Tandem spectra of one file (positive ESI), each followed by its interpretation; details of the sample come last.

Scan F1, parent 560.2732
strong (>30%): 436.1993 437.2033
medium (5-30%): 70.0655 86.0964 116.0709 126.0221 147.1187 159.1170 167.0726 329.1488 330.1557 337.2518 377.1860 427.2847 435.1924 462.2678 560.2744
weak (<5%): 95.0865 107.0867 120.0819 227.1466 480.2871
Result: Best ion formula, uncertain: C27H46NO7S2+. This scan alone may not settle the call. It comes off at 221 s.
Fragment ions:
m/z 560.2744 C27H46NO7S2+ (precursor)
m/z 427.2847 C24H43O4S+
m/z 337.2518 C24H33O+
m/z 227.1466 C13H23OS+
m/z 159.1170 C12H15+
m/z 126.0221 C2H8NO3S+
m/z 120.0819 C8H10N+
m/z 116.0709 C5H10NO2+
m/z 107.0867 C8H11+
m/z 95.0865 C7H11+
m/z 86.0964 C5H12N+
m/z 70.0655 C4H8N+

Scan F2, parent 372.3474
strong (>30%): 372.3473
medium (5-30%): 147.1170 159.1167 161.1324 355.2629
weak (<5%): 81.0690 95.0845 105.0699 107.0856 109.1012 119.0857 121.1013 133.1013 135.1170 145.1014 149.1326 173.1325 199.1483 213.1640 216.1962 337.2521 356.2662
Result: Best ion formula, uncertain: C22H46NO3+. It comes off at 221 s.
Fragment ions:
m/z 372.3473 C22H46NO3+ (precursor)
m/z 216.1962 C12H26NO2+
m/z 173.1325 C13H17+
m/z 161.1324 C12H17+
m/z 159.1167 C12H15+
m/z 149.1326 C11H17+
m/z 147.1170 C11H15+
m/z 145.1014 C11H13+
m/z 135.1170 C10H15+
m/z 133.1013 C10H13+
m/z 119.0857 C9H11+
m/z 109.1012 C8H13+
m/z 107.0856 C8H11+
m/z 105.0699 C8H9+
m/z 95.0845 C7H11+
m/z 81.0690 C6H9+

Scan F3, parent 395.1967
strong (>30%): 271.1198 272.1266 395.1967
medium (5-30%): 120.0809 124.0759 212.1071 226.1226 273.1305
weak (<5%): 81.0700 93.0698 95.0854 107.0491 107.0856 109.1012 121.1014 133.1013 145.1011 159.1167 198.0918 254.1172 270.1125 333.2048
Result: Best ion formula, uncertain: C23H27N2O4+. It comes off at 223 s.
Fragment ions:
m/z 395.1967 C23H27N2O4+ (precursor)
m/z 272.1266 C16H18NO3+
m/z 271.1198 C16H17NO3+•
m/z 270.1125 C16H16NO3+
m/z 226.1226 C15H16NO+
m/z 212.1071 C14H14NO+
m/z 198.0918 C13H12NO+
m/z 124.0759 C7H10NO+
m/z 120.0809 C8H10N+

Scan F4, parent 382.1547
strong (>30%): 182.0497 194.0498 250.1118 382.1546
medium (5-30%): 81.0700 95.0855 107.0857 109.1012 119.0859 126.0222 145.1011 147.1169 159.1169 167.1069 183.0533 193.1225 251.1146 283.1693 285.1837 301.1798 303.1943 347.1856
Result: Likely CSc1nc(NCC=C(C)C)c2ncn(C3OC(CO)C(O)C3O)c2n1 (C16H23N5O4S, [M+H]+). Class: Purine nucleosides. It comes off at 224 s.
Fragment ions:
m/z 382.1546 C16H24N5O4S+ (precursor)
m/z 250.1118 C11H16N5S+ from *n1cnc2c(NCC=C(C)C)nc(SC)nc21
m/z 194.0498 C7H8N5S+
m/z 193.1225 C12H17O2+
m/z 182.0497 C6H8N5S+
m/z 167.1069 C10H15O2+
m/z 159.1169 C12H15+
m/z 147.1169 C11H15+
m/z 145.1011 C11H13+
m/z 126.0222 C2H8NO3S+
m/z 119.0859 C9H11+
m/z 109.1012 C8H13+
m/z 107.0857 C8H11+
m/z 95.0855 C7H11+
m/z 81.0700 C6H9+
Structure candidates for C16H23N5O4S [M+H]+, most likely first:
CSc1nc(NCC=C(C)C)c2ncn(C3OC(CO)C(O)C3O)c2n1, p=0.70
none of these, p=0.30

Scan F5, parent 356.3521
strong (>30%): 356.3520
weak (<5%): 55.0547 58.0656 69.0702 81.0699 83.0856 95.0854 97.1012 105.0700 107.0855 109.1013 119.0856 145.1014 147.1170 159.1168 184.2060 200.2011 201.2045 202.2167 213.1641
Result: Best ion formula, uncertain: C22H46NO2+. It comes off at 225 s.
Fragment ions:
m/z 356.3520 C22H46NO2+ (precursor)
m/z 202.2167 C12H28NO+
m/z 200.2011 C12H26NO+
m/z 184.2060 C12H26N+
m/z 147.1170 C11H15+
m/z 119.0856 C9H11+
m/z 109.1013 C8H13+
m/z 107.0855 C8H11+
m/z 105.0700 C8H9+
m/z 97.1012 C7H13+
m/z 95.0854 C7H11+
m/z 83.0856 C6H11+
m/z 81.0699 C6H9+
m/z 69.0702 C5H9+
m/z 58.0656 C3H8N+
m/z 55.0547 C4H7+

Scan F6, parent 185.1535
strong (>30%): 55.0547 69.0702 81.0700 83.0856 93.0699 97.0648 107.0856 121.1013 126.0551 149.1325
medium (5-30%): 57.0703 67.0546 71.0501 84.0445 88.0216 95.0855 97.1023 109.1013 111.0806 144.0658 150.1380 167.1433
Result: Likely delta-Undecalactone, CCCCCCC1CCCC(=O)O1 or a close isomer (C11H20O2, [M+H]+). It comes off at 225 s.
Fragment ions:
m/z 167.1433 C11H19O+ (H2O lost)
m/z 149.1325 C11H17+ (2 H2O lost)
m/z 111.0806 C7H11O+ (C4H10O lost)
m/z 109.1013 C8H13+ (C3H8O2 lost)
m/z 107.0856 C8H11+ (C3H10O2 lost)
m/z 97.1023 C7H13+ (C4H8O2 lost)
m/z 97.0648 C6H9O+ (C5H12O lost)
m/z 95.0855 C7H11+ (C4H10O2 lost)
m/z 93.0699 C7H9+ (C4H12O2 lost)
m/z 83.0856 C6H11+
m/z 81.0700 C6H9+
m/z 71.0501 C4H7O+
m/z 69.0702 C5H9+
m/z 67.0546 C5H7+
m/z 57.0703 C4H9+
m/z 55.0547 C4H7+
Structure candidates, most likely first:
delta-Undecalactone, CCCCCCC1CCCC(=O)O1 as [M+H]+, p=0.15
11-hydroxyundecanoic acid, O=C(O)CCCCCCCCCCO as [M+H-H2O]+, p=0.06
CCCCCCC1(C)CCC(=O)O1 as [M+H]+, p=0.04
none of these, p=0.75

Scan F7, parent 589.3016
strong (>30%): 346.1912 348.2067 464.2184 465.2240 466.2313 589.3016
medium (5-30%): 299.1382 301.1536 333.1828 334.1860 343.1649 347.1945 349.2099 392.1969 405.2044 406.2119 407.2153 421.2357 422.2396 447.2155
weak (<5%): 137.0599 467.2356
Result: C33H41N4O6+; most likely C33H40N4O6 as [M+H]+. No structure assigned. Class: Tetrapyrroles and derivatives. It comes off at 226 s.
Fragment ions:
m/z 589.3016 C33H41N4O6+ (precursor)
m/z 466.2313 C26H32N3O5+
m/z 465.2240 C28H33O6+
m/z 464.2184 C26H30N3O5+
m/z 447.2155 C28H31O5+
m/z 406.2119 C24H28N3O3+
m/z 392.1969 C23H26N3O3+
m/z 348.2067 C22H26N3O+
m/z 346.1912 C22H24N3O+
m/z 343.1649 C19H23N2O4+
m/z 301.1536 C17H21N2O3+
m/z 299.1382 C17H19N2O3+
m/z 137.0599 C8H9O2+
Structure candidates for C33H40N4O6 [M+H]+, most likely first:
CC=C1C(=CC2=NC(=Cc3[nH]c(CC4NC(=O)C(CC)=C4C)c(C)c3CCC(=O)O)C(CCC(=O)O)=C2C)NC(=O)C1C (in silico), p=0.10
none of these, p=0.90

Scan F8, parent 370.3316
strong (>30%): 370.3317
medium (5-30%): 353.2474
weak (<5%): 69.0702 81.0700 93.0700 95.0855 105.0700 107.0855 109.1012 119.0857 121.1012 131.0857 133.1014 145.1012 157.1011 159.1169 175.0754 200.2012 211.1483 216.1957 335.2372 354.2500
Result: Best ion formula, uncertain: C22H44NO3+. It comes off at 226 s.
Fragment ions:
m/z 370.3317 C22H44NO3+ (precursor)
m/z 216.1957 C12H26NO2+
m/z 200.2012 C12H26NO+
m/z 159.1169 C12H15+
m/z 157.1011 C12H13+
m/z 145.1012 C11H13+
m/z 133.1014 C10H13+
m/z 131.0857 C10H11+
m/z 119.0857 C9H11+
m/z 109.1012 C8H13+
m/z 107.0855 C8H11+
m/z 105.0700 C8H9+
m/z 95.0855 C7H11+
m/z 93.0700 C7H9+
m/z 81.0700 C6H9+
m/z 69.0702 C5H9+

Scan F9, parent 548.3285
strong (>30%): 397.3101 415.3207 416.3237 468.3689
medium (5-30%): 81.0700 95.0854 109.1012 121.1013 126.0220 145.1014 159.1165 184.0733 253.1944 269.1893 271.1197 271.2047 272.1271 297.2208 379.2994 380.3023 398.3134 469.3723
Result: Best ion formula, uncertain: C27H50NO8S+. It comes off at 227 s.

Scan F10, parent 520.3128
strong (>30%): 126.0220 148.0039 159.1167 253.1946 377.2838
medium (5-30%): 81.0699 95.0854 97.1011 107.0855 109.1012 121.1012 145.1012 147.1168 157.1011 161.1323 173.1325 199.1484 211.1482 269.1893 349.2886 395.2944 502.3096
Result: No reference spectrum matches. No formula scored well. Small ions: 173.1325 C13H17+, 161.1323 C12H17+, 159.1167 C12H15+, 157.1011 C12H13+, 147.1168 C11H15+, 145.1012 C11H13+, 109.1012 C8H13+, 107.0855 C8H11+, 97.1011 C7H13+, 95.0854 C7H11+, 81.0699 C6H9+. It comes off at 228 s.

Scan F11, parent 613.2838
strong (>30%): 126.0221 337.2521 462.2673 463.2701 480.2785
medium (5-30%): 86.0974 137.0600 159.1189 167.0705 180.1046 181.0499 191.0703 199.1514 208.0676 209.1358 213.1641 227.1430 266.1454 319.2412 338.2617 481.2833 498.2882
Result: [M+NH4]+ of C26H45NO10S2; a weak lead is 3-Sulfocholyltaurine, CC(CCC(=O)NCCS(=O)(=O)O)C1CCC2C3C(O)CC4CC(OS(=O)(=O)O)CCC4(C)C3CC(O)C12C or something close to it. Class: Steroids and steroid derivatives. It comes off at 230 s.
Fragment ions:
m/z 498.2882 C23H48NO6S2+
m/z 227.1430 C16H19O+
m/z 213.1641 C16H21+
m/z 209.1358 C13H21S+
m/z 199.1514 C12H23S+
m/z 191.0703 C11H11O3+
m/z 181.0499 C9H9O4+
m/z 180.1046 C7H18NO2S+
m/z 167.0705 C9H11O3+
m/z 137.0600 C8H9O2+
m/z 126.0221 C2H8NO3S+
m/z 86.0974 C5H12N+
Structure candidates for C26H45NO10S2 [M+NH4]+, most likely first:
3-Sulfocholyltaurine, CC(CCC(=O)NCCS(=O)(=O)O)C1CCC2C3C(O)CC4CC(OS(=O)(=O)O)CCC4(C)C3CC(O)C12C, p=0.28
CC(CCC(=O)NCCS(=O)(=O)O)C1CCC2C3C(OS(=O)(=O)O)CC4CC(O)CCC4(C)C3CC(O)C12C, p=0.14
CC(CCC(=O)NCCS(=O)(=O)O)C1CCC2C3C(O)CC4CC(O)CCC4(C)C3CC(OS(=O)(=O)O)C12C (in silico), p=0.03
none of these, p=0.55

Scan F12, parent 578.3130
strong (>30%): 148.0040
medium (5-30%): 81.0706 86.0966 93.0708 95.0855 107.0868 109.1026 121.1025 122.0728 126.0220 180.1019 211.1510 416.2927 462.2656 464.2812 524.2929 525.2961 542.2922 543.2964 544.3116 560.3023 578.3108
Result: Best ion formula, uncertain: C29H49NNaO7S+. Class: Steroids and steroid derivatives. It comes off at 230 s.
Fragment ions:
m/z 578.3108 C29H49NNaO7S+ (precursor)
m/z 560.3023 C29H47NNaO6S+ (H2O lost)
m/z 211.1510 C13H23S+
m/z 180.1019 C10H14NO2+
m/z 126.0220 C2H8NO3S+
m/z 107.0868 C8H11+
m/z 95.0855 C7H11+
m/z 93.0708 C7H9+
m/z 86.0966 C5H12N+
m/z 81.0706 C6H9+

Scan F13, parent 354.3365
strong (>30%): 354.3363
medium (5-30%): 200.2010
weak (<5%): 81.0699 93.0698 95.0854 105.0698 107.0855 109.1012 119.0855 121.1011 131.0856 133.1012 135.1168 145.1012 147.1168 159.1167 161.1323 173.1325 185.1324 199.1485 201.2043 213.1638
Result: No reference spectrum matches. Formula candidates: C22H44NO2+ (89% of fragment height). Top candidate: [M+H]+ of C22H43NO2. Assuming C22H44NO2+: main product ions: 200.2010 C12H26NO+, 173.1325 C13H17+, 161.1323 C12H17+, 159.1167 C12H15+, 147.1168 C11H15+, 145.1012 C11H13+, 135.1168 C10H15+, 133.1012 C10H13+, 131.0856 C10H11+, 119.0855 C9H11+, 109.1012 C8H13+, 107.0855 C8H11+, 105.0698 C8H9+, 95.0854 C7H11+, 93.0698 C7H9+, 81.0699 C6H9+. It comes off at 231 s.

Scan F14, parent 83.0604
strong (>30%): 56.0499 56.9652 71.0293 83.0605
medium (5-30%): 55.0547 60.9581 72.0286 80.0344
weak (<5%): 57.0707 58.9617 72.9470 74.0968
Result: Composition C4H7N2+; not identified further. This scan alone may not settle the call. It comes off at 231 s.

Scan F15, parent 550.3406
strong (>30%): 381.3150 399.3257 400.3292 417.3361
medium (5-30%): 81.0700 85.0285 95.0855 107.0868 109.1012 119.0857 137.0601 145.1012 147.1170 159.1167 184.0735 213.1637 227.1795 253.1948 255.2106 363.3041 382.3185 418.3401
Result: C27H52NO8S+; most likely C27H48O8S as [M+NH4]+. No structure assigned. It comes off at 232 s.

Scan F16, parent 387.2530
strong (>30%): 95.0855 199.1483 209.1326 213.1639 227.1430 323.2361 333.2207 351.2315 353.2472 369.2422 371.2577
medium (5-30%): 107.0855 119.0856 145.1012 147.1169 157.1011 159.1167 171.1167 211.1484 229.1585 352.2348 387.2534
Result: Composition C24H35O4+; not identified further. Class: Steroids and steroid derivatives. It comes off at 232 s.
Fragment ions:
m/z 387.2534 C24H35O4+ (precursor)
m/z 369.2422 C24H33O3+ (H2O lost)
m/z 351.2315 C24H31O2+ (2 H2O lost)
m/z 333.2207 C24H29O+ (3 H2O lost)
m/z 323.2361 C23H31O+ (CH2O2 + H2O lost)
m/z 229.1585 C16H21O+
m/z 227.1430 C16H19O+
m/z 213.1639 C16H21+
m/z 211.1484 C16H19+
m/z 209.1326 C16H17+
m/z 199.1483 C15H19+
m/z 171.1167 C13H15+
m/z 159.1167 C12H15+
m/z 157.1011 C12H13+
m/z 147.1169 C11H15+
m/z 145.1012 C11H13+
m/z 119.0856 C9H11+
m/z 107.0855 C8H11+
m/z 95.0855 C7H11+

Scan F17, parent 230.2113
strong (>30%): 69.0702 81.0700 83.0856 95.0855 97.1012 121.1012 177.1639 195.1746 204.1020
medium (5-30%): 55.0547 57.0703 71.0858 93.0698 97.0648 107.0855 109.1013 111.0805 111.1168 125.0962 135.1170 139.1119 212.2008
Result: C13H28NO2+; most likely C13H27NO2 as [M+H]+. No structure assigned. Class: Fatty Acyls. It comes off at 233 s.
Fragment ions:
m/z 212.2008 C13H26NO+ (H2O lost)
m/z 195.1746 C13H23O+ (H2O + NH3 lost)
m/z 177.1639 C13H21+ (2 H2O + NH3 lost)
m/z 135.1170 C10H15+ (C3H13NO2 lost)
m/z 125.0962 C8H13O+
m/z 111.1168 C8H15+
m/z 111.0805 C7H11O+
m/z 109.1013 C8H13+
m/z 107.0855 C8H11+
m/z 97.1012 C7H13+
m/z 97.0648 C6H9O+
m/z 95.0855 C7H11+
m/z 93.0698 C7H9+
m/z 83.0856 C6H11+
m/z 81.0700 C6H9+
m/z 71.0858 C5H11+
m/z 69.0702 C5H9+
m/z 57.0703 C4H9+
m/z 55.0547 C4H7+
Structure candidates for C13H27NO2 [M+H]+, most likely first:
NC(=O)CCCCCCCCCCCCO (in silico), p=0.07
13-amino-tridecanoic acid, NCCCCCCCCCCCCC(=O)O, p=0.05
12-aminotridecanoic acid, CC(N)CCCCCCCCCCC(=O)O, p=0.05
none of these, p=0.83

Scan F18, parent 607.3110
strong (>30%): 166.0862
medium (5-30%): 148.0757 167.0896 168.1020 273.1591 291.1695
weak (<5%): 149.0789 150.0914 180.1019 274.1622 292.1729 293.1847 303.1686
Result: Best ion formula, uncertain: C33H43N4O7+. Class: Tetrapyrroles and derivatives. It comes off at 234 s.
Fragment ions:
m/z 291.1695 C16H23N2O3+
m/z 273.1591 C16H21N2O2+
m/z 168.1020 C9H14NO2+
m/z 166.0862 C9H12NO2+
m/z 148.0757 C9H10NO+

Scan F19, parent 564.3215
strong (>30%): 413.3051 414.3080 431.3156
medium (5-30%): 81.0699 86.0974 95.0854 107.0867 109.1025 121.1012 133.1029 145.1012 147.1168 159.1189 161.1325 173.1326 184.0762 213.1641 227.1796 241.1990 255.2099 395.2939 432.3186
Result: C27H50NO9S+; most likely C27H46O9S as [M+NH4]+. No structure assigned. It comes off at 234 s.

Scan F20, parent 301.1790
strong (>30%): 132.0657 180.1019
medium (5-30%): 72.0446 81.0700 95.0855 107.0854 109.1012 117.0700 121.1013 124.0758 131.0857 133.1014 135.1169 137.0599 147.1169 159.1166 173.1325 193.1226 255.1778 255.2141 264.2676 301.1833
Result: Composition C19H25O3+; not identified further. This scan alone may not settle the call. It comes off at 235 s.

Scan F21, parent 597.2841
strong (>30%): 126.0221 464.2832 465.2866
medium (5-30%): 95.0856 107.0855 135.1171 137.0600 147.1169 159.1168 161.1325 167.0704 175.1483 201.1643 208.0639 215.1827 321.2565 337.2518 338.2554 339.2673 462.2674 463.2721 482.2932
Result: Likely Taurochenodeoxycholic acid 3-sulfate, CC(CCC(=O)NCCS(=O)(=O)O)C1CCC2C3C(O)CC4CC(OS(=O)(=O)O)CCC4(C)C3CCC12C or a close isomer (C26H45NO9S2, [M+NH4]+). Class: Steroids and steroid derivatives. It comes off at 236 s.
Fragment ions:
m/z 463.2721 C23H43O7S+
m/z 339.2673 C24H35O+
m/z 338.2554 C16H36NO6+
m/z 215.1827 C13H27S+
m/z 208.0639 C7H14NO4S+
m/z 201.1643 C15H21+
m/z 175.1483 C13H19+
m/z 167.0704 C9H11O3+
m/z 161.1325 C12H17+
m/z 159.1168 C12H15+
m/z 147.1169 C11H15+
m/z 137.0600 C8H9O2+
m/z 135.1171 C10H15+
m/z 126.0221 C2H8NO3S+
m/z 107.0855 C8H11+
m/z 95.0856 C7H11+
Structure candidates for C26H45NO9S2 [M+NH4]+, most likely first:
Taurochenodeoxycholic acid 3-sulfate, CC(CCC(=O)NCCS(=O)(=O)O)C1CCC2C3C(O)CC4CC(OS(=O)(=O)O)CCC4(C)C3CCC12C, p=0.37
Taurochenodeoxycholic acid 7-sulfate, CC(CCC(=O)NCCS(=O)(=O)O)C1CCC2C3C(OS(=O)(=O)O)CC4CC(O)CCC4(C)C3CCC12C, p=0.12
taurodeoxycholic acid 3-sulfate, CC(CCC(=O)NCCS(=O)(=O)O)C1CCC2C3CCC4CC(OS(=O)(=O)O)CCC4(C)C3CC(O)C12C, p=0.09
none of these, p=0.42

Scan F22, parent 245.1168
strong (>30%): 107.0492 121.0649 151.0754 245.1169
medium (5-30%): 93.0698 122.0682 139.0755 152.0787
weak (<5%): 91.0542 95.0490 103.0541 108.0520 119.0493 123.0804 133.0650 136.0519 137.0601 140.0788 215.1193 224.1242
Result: Likely Batatasin IV, COc1cc(O)cc(CCc2ccccc2O)c1 or a close isomer (C15H16O3, [M+H]+). Class: Stilbenes. It comes off at 236 s.
Fragment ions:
m/z 245.1169 C15H17O3+ (precursor)
m/z 151.0754 C9H11O2+ (C6H6O lost)
m/z 139.0755 C8H11O2+
m/z 137.0601 C8H9O2+
m/z 123.0804 C8H11O+
m/z 121.0649 C8H9O+
m/z 107.0492 C7H7O+
m/z 93.0698 C7H9+
Structure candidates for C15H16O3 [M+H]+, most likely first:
Batatasin IV, COc1cc(O)cc(CCc2ccccc2O)c1, p=0.42
COc1cc(O)cc(CCc2ccc(O)cc2)c1, p=0.23
batatasin III, COc1cc(O)cc(CCc2cccc(O)c2)c1, p=0.09
none of these, p=0.26

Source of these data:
Sample origin: Mus musculus
Mass spectrometer: Q-Exactive
Preparation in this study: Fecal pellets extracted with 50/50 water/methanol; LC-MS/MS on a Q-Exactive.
Run details: cage: 12; setting: On counter; medium: high-fat diet; time: collection 4; treatment: room air control; dose: 4 weeks; latitude and longitude as deposited: 32.84 N, 117.26 W; genotype: LDLR knockout; extract: 50/50 water/methanol; material: feces
Project: Mouse Fecal Metabolites
